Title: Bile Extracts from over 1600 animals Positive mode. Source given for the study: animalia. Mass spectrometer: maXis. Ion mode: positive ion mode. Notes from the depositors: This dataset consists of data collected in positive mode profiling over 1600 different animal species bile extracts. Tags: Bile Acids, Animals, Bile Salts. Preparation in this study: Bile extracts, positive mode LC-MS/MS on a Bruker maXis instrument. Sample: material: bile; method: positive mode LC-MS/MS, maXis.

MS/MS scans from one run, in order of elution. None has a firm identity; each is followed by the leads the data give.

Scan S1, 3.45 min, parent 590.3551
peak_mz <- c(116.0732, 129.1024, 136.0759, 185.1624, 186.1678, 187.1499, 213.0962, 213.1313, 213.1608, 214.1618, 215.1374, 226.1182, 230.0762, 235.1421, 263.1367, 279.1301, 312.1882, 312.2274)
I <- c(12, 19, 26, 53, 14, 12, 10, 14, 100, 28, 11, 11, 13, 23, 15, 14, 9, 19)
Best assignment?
Best ion formula, uncertain: C30H48N5O7+. (p = 0.63).
Annotated peaks: 129.1024 C6H13N2O+; 136.0759 C8H10NO+; 213.1608 C11H21N2O2+; 226.1182 C10H16N3O3+; 230.0762 C8H12N3O5+; 279.1301 C9H19N4O6+; 312.1882 C10H26N5O6+; 312.2274 C16H30N3O3+
Ranked candidates for C30H47N5O7 [M+H]+: CC(C)CC(N)C(=O)NC(C(=O)NC(C(=O)NC(Cc1ccc(O)cc1)C(=O)N1CCCC1C(=O)O)C(C)C)C(C)C 0.40; something else 0.60

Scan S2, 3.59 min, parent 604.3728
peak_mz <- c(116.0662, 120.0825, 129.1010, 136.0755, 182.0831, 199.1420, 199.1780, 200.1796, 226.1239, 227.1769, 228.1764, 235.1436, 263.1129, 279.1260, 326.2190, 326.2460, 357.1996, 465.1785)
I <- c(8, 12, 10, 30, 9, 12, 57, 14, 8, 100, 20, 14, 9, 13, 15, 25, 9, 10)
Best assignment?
Best ion formula, uncertain: C31H50N5O7+. A better scan would help confirm this. (p = 0.62).
Annotated peaks: 136.0755 C8H10NO+; 226.1239 C15H16NO+; 227.1769 C12H23N2O2+; 228.1764 C16H22N+; 235.1436 C13H19N2O2+

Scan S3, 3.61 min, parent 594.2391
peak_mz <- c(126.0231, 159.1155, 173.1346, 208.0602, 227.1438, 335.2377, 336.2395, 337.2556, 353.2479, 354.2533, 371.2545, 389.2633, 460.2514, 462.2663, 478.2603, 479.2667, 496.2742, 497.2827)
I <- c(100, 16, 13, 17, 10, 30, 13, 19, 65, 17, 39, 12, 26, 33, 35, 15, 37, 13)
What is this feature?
Ion C26H44NO10S2+, likely [M+H]+ of C26H43NO10S2; structure open. Likely class: Steroids and steroid derivatives. (p = 0.89).
Annotated peaks: 126.0231 C2H8NO3S+; 208.0602 C10H10NO4+; 227.1438 C16H19O+; 335.2377 C24H31O+; 353.2479 C24H33O2+; 460.2514 C23H40O7S+•; 496.2742 C26H42NO6S+ loss of H2O4S; 497.2827 C26H43NO6S+•
Ranked candidates for C26H43NO10S2 [M+H]+: CC(CCC(=O)NCCS(=O)(=O)O)C1CCC2C3C(=O)CC4CC(OS(=O)(=O)O)CCC4(C)C3CC(O)C12C (in silico) 0.07; CC(CCC(=O)NCCS(=O)(=O)O)C1CCC2C3C(OS(=O)(=O)O)CC4CC(=O)CCC4(C)C3CC(O)C12C (in silico) 0.05; something else 0.88

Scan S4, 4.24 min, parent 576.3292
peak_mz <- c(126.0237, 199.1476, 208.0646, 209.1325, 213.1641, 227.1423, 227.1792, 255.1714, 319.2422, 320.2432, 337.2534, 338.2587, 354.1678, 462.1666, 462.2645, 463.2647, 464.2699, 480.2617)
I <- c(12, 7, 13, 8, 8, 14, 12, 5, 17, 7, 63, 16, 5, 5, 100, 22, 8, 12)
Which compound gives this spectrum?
Tentative formulas, best first: C28H51NO9P+ 0.20.

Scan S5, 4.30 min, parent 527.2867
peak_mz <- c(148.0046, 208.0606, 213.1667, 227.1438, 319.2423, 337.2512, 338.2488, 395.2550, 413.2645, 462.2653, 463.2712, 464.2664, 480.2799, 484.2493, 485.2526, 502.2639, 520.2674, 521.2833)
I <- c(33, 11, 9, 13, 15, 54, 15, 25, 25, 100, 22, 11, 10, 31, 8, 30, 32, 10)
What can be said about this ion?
Best ion formula, uncertain: C27H43O10+. A better scan would help confirm this.

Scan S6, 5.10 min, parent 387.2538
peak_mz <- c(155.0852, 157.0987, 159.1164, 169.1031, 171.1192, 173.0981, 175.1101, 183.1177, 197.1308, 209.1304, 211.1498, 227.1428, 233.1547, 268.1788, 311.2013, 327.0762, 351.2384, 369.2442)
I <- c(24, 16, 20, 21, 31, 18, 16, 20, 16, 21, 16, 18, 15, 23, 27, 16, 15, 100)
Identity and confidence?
Best ion formula, uncertain: C24H35O4+. (p = 0.56).
Annotated peaks: 155.0852 C12H11+; 159.1164 C12H15+; 183.1177 C14H15+; 211.1498 C16H19+; 227.1428 C16H19O+; 233.1547 C15H21O2+; 311.2013 C21H27O2+ loss of C3H8O2; 369.2442 C24H33O3+ loss of H2O

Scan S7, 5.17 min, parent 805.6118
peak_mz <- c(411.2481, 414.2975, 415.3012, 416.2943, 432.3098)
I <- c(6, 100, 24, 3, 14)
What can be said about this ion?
Best ion formula, uncertain: C48H82N2NaO6+. (p = 0.62).
Annotated peaks: 414.2975 C24H41NNaO3+

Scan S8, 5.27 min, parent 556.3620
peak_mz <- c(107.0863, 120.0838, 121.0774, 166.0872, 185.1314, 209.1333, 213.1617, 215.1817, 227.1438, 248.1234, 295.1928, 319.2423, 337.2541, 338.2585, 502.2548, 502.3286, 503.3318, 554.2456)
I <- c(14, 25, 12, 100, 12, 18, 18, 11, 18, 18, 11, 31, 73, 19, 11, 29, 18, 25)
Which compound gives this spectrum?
Likely Phe-CA, CC(CCC(=O)NC(Cc1ccccc1)C(=O)O)C1CCC2C3C(O)CC4CC(O)CCC4(C)C3CC(O)C12C or a close isomer (C33H49NO6, [M+H]+). Likely class: Steroids and steroid derivatives. (p = 0.76).
Annotated peaks: 107.0863 C8H11+; 166.0872 C9H12NO2+; 209.1333 C16H17+; 227.1438 C16H19O+; 295.1928 C17H27O4+; 319.2423 C24H31+; 337.2541 C24H33O+; 502.3286 C30H46O6+•
Ranked candidates for C33H49NO6 [M+H]+: Phe-CA, CC(CCC(=O)NC(Cc1ccccc1)C(=O)O)C1CCC2C3C(O)CC4CC(O)CCC4(C)C3CC(O)C12C 0.47; COC(=O)C(NC(=O)CCC(C)C1CCC2C3C(O)CC4CC(O)CCC4(C)C3CC(O)C12C)c1ccccc1 0.08; CC(CCC(=O)NCC(=O)OCc1ccccc1)C1CCC2C3C(O)CC4CC(O)CCC4(C)C3CC(O)C12C 0.05; CCOC(=O)c1cccc(NC(=O)CCC(C)C2CCC3C4C(O)CC5CC(O)CCC5(C)C4CC(O)C23C)c1 0.05; CCOC(=O)c1ccc(NC(=O)CCC(C)C2CCC3C4C(O)CC5CC(O)CCC5(C)C4CC(O)C23C)cc1 0.03; something else 0.32
